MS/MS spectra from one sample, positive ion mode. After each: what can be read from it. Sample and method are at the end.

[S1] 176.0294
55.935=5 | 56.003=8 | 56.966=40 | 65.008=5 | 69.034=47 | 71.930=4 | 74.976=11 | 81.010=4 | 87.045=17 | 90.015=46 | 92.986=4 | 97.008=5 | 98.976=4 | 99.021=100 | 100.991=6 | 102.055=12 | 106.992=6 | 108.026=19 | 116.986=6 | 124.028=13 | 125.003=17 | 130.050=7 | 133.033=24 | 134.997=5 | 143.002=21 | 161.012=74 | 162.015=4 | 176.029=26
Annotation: Not annotated. RT 2.1 min.

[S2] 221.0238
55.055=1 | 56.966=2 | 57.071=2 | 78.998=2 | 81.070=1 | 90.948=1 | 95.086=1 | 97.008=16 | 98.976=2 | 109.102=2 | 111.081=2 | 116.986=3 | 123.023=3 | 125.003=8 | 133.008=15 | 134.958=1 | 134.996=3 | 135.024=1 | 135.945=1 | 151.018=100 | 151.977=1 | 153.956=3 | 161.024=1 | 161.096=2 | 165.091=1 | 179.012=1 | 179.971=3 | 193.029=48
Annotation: Reads as metal adduct ion. (p = 0.69). RT 2.1 min.

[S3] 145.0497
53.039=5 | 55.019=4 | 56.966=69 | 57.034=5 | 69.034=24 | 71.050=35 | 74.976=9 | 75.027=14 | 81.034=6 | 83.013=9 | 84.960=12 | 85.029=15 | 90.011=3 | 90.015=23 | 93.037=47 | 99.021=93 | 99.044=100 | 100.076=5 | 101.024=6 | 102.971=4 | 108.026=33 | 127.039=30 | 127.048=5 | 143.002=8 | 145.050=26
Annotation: Ion formula C6H9O4+; adduct and structure open. This scan alone may not settle the call. Some main peaks are unassigned, so the spectrum may be mixed. RT 2.6 min.

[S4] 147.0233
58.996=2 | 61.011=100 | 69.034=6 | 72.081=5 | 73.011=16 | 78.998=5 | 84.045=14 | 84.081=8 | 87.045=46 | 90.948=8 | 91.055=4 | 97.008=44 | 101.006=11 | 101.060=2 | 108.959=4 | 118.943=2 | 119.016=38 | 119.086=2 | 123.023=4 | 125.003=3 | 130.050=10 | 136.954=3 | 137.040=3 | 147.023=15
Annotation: Unassigned. RT 2.6 min.

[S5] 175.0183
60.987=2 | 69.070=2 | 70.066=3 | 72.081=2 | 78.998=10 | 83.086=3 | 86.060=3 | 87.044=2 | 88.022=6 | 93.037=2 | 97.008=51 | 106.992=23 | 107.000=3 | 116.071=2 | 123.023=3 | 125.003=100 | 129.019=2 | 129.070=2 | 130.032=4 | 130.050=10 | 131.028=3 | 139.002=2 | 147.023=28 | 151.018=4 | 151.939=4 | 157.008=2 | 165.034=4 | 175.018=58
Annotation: Precursor loses CO to 147.023. RT 2.6 min.

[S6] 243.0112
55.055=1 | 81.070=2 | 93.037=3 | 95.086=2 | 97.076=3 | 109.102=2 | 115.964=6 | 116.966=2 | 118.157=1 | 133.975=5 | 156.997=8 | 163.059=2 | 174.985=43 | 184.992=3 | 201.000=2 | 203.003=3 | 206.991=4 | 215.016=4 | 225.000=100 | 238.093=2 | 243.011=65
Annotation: Tentative composition C7H8NaO8+. (p = 0.56). RT 2.6 min.
Peaks: 174.985 C3H4NaO7+ | 225.000 C7H6NaO7+ | 243.011 C7H8NaO8+ precursor

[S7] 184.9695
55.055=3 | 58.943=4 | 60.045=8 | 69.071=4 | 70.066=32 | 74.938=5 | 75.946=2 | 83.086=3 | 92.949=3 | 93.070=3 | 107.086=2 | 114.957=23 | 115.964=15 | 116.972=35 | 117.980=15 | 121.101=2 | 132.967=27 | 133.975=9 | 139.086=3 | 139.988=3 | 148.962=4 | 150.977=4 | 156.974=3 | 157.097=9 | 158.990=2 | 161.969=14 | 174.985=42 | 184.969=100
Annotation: Reads as inorganic or metal-containing ion. (p = 0.80). RT 2.9 min.

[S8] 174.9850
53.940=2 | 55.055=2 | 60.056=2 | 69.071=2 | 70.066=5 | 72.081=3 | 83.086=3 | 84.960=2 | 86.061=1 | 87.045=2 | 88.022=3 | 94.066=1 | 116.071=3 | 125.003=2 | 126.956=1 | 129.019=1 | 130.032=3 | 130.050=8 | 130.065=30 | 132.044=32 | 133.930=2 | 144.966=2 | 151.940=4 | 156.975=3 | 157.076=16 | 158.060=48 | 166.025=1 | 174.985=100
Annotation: Unknown. RT 2.9 min.

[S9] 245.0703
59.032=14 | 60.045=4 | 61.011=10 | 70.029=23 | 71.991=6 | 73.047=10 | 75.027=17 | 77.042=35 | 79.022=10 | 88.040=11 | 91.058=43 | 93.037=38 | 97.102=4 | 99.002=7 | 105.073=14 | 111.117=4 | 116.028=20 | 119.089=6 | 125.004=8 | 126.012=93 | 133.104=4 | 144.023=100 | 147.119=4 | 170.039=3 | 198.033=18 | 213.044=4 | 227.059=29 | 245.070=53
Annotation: Ion C8H13N4O3S+, likely [M+H]+ of C8H12N4O3S; structure open. (p = 0.81). RT 3.1 min.
Possible structures for C8H12N4O3S [M+H]+ (probability): CON=C(C(=O)NCCO)c1csc(N)n1, p=0.15 | none of these, p=0.85
Peaks: 60.045 C2H6NO+ | 61.011 C2H5S+ | 70.029 C3H4NO+ | 71.991 C2H2NS+ | 75.027 C3H7S+ | 77.042 C3H9S+ | 79.022 C2H7OS+ | 88.040 C3H6NO2+ | 91.058 C4H11S+ | 93.037 C3H9OS+ | 99.002 C3H3N2S+ | 105.073 C5H13S+ | 116.028 C3H6N3S+ | 126.012 C4H4N3S+ | 144.023 C4H6N3OS+ | 198.033 C7H8N3O2S+ | 245.070 C8H13N4O3S+ precursor

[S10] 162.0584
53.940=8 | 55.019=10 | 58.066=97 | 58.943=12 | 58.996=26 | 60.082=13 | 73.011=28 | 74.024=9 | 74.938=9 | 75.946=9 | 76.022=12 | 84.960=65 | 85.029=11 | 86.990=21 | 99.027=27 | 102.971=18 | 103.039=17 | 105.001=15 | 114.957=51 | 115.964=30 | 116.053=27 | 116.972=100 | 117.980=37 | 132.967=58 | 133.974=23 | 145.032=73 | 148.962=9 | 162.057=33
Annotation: Ion C6H12NO2S+, likely [M+H]+ of C6H11NO2S; structure open. RT 3.4 min.

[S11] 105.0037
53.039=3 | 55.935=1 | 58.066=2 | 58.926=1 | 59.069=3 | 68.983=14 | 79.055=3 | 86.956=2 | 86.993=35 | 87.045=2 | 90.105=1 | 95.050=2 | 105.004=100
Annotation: Precursor loses H2O to 86.993, 2 H2O to 68.983. RT 3.6 min.

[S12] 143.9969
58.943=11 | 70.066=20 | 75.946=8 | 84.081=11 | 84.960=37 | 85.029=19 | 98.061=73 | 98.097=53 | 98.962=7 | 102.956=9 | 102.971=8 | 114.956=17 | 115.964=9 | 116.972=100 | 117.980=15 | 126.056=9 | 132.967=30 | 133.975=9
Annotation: Unassigned. RT 3.6 min.

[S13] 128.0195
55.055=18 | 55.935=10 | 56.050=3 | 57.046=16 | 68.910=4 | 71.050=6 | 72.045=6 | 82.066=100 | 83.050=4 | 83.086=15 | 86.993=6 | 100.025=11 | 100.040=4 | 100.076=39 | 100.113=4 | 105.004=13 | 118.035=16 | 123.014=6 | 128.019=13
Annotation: Precursor loses CO to 100.025. RT 4.1 min.

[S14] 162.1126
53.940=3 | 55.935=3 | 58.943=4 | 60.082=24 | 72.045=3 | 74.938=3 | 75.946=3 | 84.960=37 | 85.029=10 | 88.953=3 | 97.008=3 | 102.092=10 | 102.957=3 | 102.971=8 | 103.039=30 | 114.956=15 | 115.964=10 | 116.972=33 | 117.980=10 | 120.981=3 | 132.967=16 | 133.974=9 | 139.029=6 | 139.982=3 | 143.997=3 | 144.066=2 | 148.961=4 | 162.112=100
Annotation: Tentative composition C7H16NO3+. This scan alone may not settle the call. RT 4.1 min.

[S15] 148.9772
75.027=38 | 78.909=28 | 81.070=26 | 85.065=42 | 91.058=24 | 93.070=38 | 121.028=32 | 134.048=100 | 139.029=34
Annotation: Unassigned. RT 4.2 min.

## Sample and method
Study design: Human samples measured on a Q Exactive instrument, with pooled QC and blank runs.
Sample metadata: run type: pooled QC; method: Q Exactive
Project: data grenoble-08-06-2020-blabla
